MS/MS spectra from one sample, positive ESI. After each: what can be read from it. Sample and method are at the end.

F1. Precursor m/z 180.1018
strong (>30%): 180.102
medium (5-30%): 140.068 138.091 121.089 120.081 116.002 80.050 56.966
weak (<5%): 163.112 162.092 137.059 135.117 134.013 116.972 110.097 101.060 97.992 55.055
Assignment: The ion is C10H14NO2+. (p = 0.99). RT 4.4 min.
Assigned peaks: 180.102: C10H14NO2+ precursor; 162.092: C10H12NO+ loss of H2O; 138.091: C8H12NO+ loss of C2H2O; 137.059: C8H9O2+ loss of C2H5N; 121.089: C8H11N+•; 120.081: C8H10N+ loss of C2H4O2; 110.097: C7H12N+ loss of C3H2O2; 101.060: C5H9O2+ loss of C5H5N; 80.050: C5H6N+; 55.055: C4H7+

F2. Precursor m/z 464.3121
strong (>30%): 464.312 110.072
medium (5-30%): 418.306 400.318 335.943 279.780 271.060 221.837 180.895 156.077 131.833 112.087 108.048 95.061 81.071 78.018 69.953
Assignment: Ion formula probably C28H43NNaO3+. This ion alone may not settle the call. RT 4.4 min.

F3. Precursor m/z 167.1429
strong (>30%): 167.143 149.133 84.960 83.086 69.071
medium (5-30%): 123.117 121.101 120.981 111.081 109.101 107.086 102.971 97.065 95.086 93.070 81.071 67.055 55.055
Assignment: The ion is C11H19O+. (p = 1.00). RT 4.4 min.
Assigned peaks: 167.143: C11H19O+ precursor; 149.133: C11H17+ loss of H2O; 123.117: C9H15+ loss of C2H4O; 121.101: C9H13+ loss of C2H6O; 111.081: C7H11O+ loss of C4H8; 109.101: C8H13+ loss of C3H6O; 107.086: C8H11+ loss of C3H8O; 97.065: C6H9O+ loss of C5H10; 95.086: C7H11+ loss of C4H8O; 93.070: C7H9+ loss of C4H10O; 83.086: C6H11+ loss of C5H8O; 81.071: C6H9+ loss of C5H10O; 69.071: C5H9+ loss of C6H10O; 67.055: C5H7+; 55.055: C4H7+

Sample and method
Organism or sample type: Rattus norvegicus
Mass spectrometer: Q Exactive
Study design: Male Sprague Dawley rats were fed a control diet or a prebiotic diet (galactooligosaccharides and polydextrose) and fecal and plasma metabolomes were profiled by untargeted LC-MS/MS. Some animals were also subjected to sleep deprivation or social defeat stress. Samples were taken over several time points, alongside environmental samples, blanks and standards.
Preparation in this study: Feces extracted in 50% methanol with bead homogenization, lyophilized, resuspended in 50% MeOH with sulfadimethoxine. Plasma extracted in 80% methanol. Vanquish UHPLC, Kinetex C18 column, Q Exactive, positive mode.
Time: time point 1
Material: feces
Strain: Sprague Dawley
Method: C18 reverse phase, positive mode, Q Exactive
Treatment: control diet
Extract: methanol-water methanol-water (1:1)
Latitude and longitude as deposited: 42.06 N, 87.67 W
Data set: ONR Primary - Stool and Plasma
Repository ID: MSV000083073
